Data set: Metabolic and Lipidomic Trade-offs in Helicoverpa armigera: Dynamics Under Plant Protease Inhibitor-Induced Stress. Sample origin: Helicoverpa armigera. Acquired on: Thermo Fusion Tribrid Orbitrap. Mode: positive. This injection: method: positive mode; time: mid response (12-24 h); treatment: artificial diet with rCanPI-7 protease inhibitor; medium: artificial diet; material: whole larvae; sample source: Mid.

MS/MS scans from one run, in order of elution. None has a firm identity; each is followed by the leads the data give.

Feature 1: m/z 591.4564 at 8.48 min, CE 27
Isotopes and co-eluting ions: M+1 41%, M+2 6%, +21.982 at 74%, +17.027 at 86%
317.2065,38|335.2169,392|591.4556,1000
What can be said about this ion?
Composition C34H64NaO6+; not identified further. A better scan would help confirm this.
Peak assignments: 317.2065 C18H30NaO3+ | 335.2169 C18H32NaO4+ | 591.4556 precursor

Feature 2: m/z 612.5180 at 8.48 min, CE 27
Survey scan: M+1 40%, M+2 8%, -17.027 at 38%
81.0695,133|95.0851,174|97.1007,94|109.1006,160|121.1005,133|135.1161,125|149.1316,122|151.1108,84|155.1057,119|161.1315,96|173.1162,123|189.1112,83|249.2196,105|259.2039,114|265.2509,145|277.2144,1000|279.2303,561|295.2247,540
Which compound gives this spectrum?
C36H70NO6+; most likely C36H66O6 as [M+NH4]+. No structure assigned.
Peak assignments: 81.0695 C6H9+ | 95.0851 C7H11+ | 97.1007 C7H13+ | 109.1006 C8H13+ | 121.1005 C9H13+ | 135.1161 C10H15+ | 149.1316 C11H17+ | 151.1108 C10H15O+ | 155.1057 C9H15O2+ | 161.1315 C12H17+ | 173.1162 C9H17O3+ | 189.1112 C9H17O4+ | 249.2196 C17H29O+ | 259.2039 C18H27O+ | 265.2509 C18H33O+ | 277.2144 C18H29O2+ | 279.2303 C18H31O2+ | 295.2247 C18H31O3+

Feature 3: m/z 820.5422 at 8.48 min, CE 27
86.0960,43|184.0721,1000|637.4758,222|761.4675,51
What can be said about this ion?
Likely the lipid PC 38:7;O (C46H78NO9P, [M+H]+). The spectrum may be mixed.
Peak assignments: 86.0960 C5H12N+ | 184.0721 C5H15NO4P+ | 761.4675 C43H70O9P+ (loss of C3H9N)

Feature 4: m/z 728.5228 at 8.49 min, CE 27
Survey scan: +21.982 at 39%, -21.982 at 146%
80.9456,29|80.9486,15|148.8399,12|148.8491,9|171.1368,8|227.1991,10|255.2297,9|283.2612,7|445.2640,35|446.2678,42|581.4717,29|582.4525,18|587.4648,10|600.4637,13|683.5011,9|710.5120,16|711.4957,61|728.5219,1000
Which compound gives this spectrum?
Losses from the precursor: NH3 to 711.4957, H2O to 710.5120, CH3NO to 683.5011.

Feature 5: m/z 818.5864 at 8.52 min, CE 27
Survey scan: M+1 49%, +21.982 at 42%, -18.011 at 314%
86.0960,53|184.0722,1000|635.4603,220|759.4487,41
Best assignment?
Likely the lipid PC 36:2;O2 (C44H84NO10P, [M+H]+). A better scan would help confirm this.
Peak assignments: 86.0960 C5H12N+ | 184.0722 C5H15NO4P+ | 635.4603 C34H68O8P+

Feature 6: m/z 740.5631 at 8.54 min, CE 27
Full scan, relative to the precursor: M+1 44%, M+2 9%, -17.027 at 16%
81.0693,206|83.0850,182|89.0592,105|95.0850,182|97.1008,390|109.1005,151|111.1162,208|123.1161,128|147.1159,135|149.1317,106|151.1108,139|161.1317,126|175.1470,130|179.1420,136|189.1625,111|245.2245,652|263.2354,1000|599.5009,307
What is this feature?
Candidate ion formulas, none certain: C42H79NO7P+, score 0.20; C42H78NO9+, score 0.15. Low-mass fragments fit 161.1317 C12H17+, 149.1317 C11H17+, 147.1159 C11H15+, 123.1161 C9H15+, 111.1162 C8H15+, 109.1005 C8H13+, 97.1008 C7H13+, 95.0850 C7H11+, 89.0592 C4H9O2+, 83.0850 C6H11+, 81.0693 C6H9+.

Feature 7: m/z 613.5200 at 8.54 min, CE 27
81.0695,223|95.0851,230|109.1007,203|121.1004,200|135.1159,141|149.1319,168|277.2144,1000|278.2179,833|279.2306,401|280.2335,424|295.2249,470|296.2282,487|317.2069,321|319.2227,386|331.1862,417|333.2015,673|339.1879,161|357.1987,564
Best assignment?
C36H70NO6+; most likely C36H66O6 as [M+NH4]+. No structure assigned. The selected precursor is its M+1 isotope peak. The spectrum may be mixed.

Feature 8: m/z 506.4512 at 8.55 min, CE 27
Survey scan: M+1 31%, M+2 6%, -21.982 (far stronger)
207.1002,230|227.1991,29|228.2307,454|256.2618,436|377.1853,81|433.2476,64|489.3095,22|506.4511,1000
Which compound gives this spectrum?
Tentative composition C30H61NNaO3+. This ion alone may not settle the call.
Peak assignments: 227.1991 C14H27O2+ | 228.2307 C14H30NO+ | 256.2618 C16H34NO+ | 506.4511 precursor

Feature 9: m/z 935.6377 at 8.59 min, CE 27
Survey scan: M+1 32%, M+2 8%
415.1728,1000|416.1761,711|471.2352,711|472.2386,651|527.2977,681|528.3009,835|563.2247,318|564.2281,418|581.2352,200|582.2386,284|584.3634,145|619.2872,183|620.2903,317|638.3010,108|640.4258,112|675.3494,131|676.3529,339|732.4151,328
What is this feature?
Tentatively CC(C)(C)c1cc(CCC(=O)OCC(CO)(COC(=O)CCc2cc(C(C)(C)C)c(O)c(C(C)(C)C)c2)COC(=O)CCc2cc(C(C)(C)C)c(O)c(C(C)(C)C)c2)cc(C(C)(C)C)c1O (C56H84O10, [M+NH4]+). The selected precursor is its M+1 isotope peak.

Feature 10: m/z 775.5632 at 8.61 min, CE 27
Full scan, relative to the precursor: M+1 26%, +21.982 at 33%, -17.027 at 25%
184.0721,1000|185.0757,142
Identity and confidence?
Likely the lipid PC 34:2;O (C42H80NO9P, [M+H]+). The selected precursor is its M+1 isotope peak.

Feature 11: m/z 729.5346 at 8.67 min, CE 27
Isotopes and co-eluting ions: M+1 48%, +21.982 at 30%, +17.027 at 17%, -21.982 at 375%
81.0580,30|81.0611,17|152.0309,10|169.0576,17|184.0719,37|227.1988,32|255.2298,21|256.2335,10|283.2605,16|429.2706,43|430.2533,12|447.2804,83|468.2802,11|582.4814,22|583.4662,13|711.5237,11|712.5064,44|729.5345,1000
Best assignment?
Losses from the precursor: NH3 to 712.5064, H2O to 711.5237.

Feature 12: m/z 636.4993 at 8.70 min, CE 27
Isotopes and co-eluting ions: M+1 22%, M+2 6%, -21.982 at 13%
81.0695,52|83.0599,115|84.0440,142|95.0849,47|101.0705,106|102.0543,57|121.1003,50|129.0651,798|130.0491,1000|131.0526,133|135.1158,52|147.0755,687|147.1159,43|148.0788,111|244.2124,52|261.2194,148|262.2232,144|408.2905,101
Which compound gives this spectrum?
C37H67N2O6+; most likely C37H66N2O6 as [M+H]+. No structure assigned. Class: Carboxylic acids and derivatives. The selected precursor is its M+1 isotope peak.

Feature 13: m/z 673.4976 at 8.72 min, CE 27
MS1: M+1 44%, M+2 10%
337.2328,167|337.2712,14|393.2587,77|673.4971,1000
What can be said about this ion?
C39H70NaO7+; most likely C39H70O7 as [M+Na]+. No structure assigned.

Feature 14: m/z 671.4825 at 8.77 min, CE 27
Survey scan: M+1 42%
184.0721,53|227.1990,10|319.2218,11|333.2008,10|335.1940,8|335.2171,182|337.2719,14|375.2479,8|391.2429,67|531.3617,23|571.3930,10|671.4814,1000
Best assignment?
Tentative composition C39H68NaO7+.
Peak assignments: 227.1990 C14H27O2+ | 319.2218 C18H32NaO3+ | 333.2008 C18H30NaO4+ | 571.3930 C33H56NaO6+ | 671.4814 precursor

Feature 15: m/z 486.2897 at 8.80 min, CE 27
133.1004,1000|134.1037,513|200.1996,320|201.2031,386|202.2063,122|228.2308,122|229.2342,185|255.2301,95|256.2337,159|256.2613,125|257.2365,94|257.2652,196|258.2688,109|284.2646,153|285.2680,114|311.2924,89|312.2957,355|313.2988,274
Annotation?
Low-mass fragments fit 133.1004 C10H13+. The spectrum may be mixed.

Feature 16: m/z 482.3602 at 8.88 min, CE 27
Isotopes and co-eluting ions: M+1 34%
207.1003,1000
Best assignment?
Candidate ion formulas, none certain: C24H53NO6P+, score 0.40; C31H48NO3+, score 0.35.

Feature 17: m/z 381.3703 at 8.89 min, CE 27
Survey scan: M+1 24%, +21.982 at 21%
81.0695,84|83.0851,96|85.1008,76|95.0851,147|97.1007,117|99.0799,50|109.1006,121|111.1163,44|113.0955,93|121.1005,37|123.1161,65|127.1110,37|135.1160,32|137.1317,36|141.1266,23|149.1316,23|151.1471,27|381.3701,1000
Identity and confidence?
C25H49O2+; most likely C25H48O2 as [M+H]+. No structure assigned.
Peak assignments: 81.0695 C6H9+ | 83.0851 C6H11+ | 85.1008 C6H13+ | 95.0851 C7H11+ | 97.1007 C7H13+ | 99.0799 C6H11O+ | 109.1006 C8H13+ | 111.1163 C8H15+ | 113.0955 C7H13O+ | 121.1005 C9H13+ | 123.1161 C9H15+ | 127.1110 C8H15O+ | 135.1160 C10H15+ | 137.1317 C10H17+ | 141.1266 C9H17O+ | 149.1316 C11H17+ | 151.1471 C11H19+ | 381.3701 precursor

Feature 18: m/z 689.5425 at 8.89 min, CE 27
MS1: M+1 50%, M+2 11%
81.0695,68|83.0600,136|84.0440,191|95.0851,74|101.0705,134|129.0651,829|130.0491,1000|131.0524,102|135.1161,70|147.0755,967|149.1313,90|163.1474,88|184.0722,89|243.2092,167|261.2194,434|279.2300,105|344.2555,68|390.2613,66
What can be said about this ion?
C41H73N2O6+; most likely C41H72N2O6 as [M+H]+. No structure assigned. Class: Carboxylic acids and derivatives.
Peak assignments: 81.0695 C6H9+ | 83.0600 C4H7N2+ | 84.0440 C4H6NO+ | 95.0851 C7H11+ | 101.0705 C4H9N2O+ | 129.0651 C5H9N2O2+ | 130.0491 C5H8NO3+ | 135.1161 C10H15+ | 147.0755 C5H11N2O3+ | 149.1313 C11H17+ | 163.1474 C12H19+ | 243.2092 C18H27+ | 261.2194 C18H29O+ | 279.2300 C18H31O2+ | 344.2555 C22H34NO2+ | 390.2613 C23H36NO4+
Chance of each structure for C41H72N2O6 [M+H]+: CCCCCCCCC=CCCCCCCCC(=O)OC(C)CCCC=CCC=CCCCCCCCC(=O)NC(CCC(N)=O)C(=O)O (in silico) 0.07 | CCCCCC=CCC=CC(CCCCCCC(=O)NC(CCC(N)=O)C(=O)O)OC(=O)CCCCCCCC=CCCCCCCCC (in silico) 0.05 | none of these 0.88

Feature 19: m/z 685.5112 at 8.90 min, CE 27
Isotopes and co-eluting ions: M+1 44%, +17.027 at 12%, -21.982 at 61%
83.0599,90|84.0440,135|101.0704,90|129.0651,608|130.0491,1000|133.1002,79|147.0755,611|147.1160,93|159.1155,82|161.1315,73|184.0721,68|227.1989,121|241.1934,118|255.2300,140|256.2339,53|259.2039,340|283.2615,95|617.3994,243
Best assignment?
C41H69N2O6+; most likely C41H68N2O6 as [M+H]+. No structure assigned. Class: Carboxylic acids and derivatives.
Peak assignments: 83.0599 C4H7N2+ | 84.0440 C4H6NO+ | 101.0704 C4H9N2O+ | 129.0651 C5H9N2O2+ | 130.0491 C5H8NO3+ | 133.1002 C10H13+ | 147.0755 C5H11N2O3+ | 147.1160 C11H15+ | 159.1155 C12H15+ | 161.1315 C12H17+ | 227.1989 C14H27O2+ | 241.1934 C18H25+ | 255.2300 C16H31O2+ | 259.2039 C18H27O+ | 283.2615 C18H35O2+
Chance of each structure for C41H68N2O6 [M+H]+: CCCCCC=CCC=CCCCCCCCC(=O)OC(C)C=CCC=CCC=CCCCCCCCC(=O)NC(CCC(N)=O)C(=O)O 0.30 | none of these 0.70

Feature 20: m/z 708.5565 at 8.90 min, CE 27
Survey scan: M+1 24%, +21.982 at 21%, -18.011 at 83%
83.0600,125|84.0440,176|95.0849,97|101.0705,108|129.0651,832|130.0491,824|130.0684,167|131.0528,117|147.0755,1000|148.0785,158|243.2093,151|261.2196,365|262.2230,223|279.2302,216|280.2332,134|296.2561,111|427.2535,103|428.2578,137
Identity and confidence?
Low-mass fragments fit 130.0491 C5H8NO3+, 101.0705 C4H9N2O+, 95.0849 C7H11+, 84.0440 C4H6NO+, 83.0600 C4H7N2+. Often a marker: 84.0440 (glutamate or glutamine fragment); isomers are possible.

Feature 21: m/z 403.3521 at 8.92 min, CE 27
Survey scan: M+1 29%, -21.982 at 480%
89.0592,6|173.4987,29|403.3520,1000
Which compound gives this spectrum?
Composition C25H48NaO2+; not identified further. This ion alone may not settle the call.

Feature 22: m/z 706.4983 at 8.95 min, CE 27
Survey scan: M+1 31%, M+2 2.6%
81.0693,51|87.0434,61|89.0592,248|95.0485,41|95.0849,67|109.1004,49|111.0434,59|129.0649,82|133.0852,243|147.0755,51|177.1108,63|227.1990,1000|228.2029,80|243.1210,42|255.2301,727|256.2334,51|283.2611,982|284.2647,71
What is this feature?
Low-mass fragments fit 95.0849 C7H11+, 89.0592 C4H9O2+, 87.0434 C4H7O2+. Often a marker: 89.0592 (polyethylene glycol unit); isomers are possible.

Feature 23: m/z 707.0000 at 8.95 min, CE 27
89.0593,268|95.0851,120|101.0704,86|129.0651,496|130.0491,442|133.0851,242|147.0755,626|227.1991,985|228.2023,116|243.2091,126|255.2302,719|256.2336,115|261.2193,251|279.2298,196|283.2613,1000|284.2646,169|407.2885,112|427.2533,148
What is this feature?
Low-mass fragments fit 130.0491 C5H8NO3+, 101.0704 C4H9N2O+, 95.0851 C7H11+, 89.0593 C4H9O2+. Often a marker: 89.0593 (polyethylene glycol unit); isomers are possible. The spectrum may be mixed.

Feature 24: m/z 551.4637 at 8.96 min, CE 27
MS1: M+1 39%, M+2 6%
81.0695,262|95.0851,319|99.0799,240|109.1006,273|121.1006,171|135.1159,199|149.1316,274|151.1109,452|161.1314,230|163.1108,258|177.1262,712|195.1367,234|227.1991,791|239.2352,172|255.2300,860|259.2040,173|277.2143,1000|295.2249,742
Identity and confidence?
Tentative composition C34H63O5+.
Peak assignments: 81.0695 C6H9+ | 95.0851 C7H11+ | 99.0799 C6H11O+ | 109.1006 C8H13+ | 121.1006 C9H13+ | 135.1159 C10H15+ | 149.1316 C11H17+ | 151.1109 C10H15O+ | 161.1314 C12H17+ | 163.1108 C11H15O+ | 177.1262 C12H17O+ | 195.1367 C12H19O2+ | 227.1991 C14H27O2+ | 239.2352 C16H31O+ | 255.2300 C16H31O2+ | 259.2040 C18H27O+ | 277.2143 C18H29O2+ | 295.2249 C18H31O3+

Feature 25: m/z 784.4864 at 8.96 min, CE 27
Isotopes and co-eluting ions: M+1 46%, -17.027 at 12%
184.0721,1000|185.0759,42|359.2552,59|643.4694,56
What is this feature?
Composition C45H71NO8P+; not identified further. Class: Glycerophospholipids. A better scan would help confirm this.
Peak assignments: 184.0721 C5H15NO4P+ | 359.2552 C23H35O3+ | 643.4694 C43H63O4+
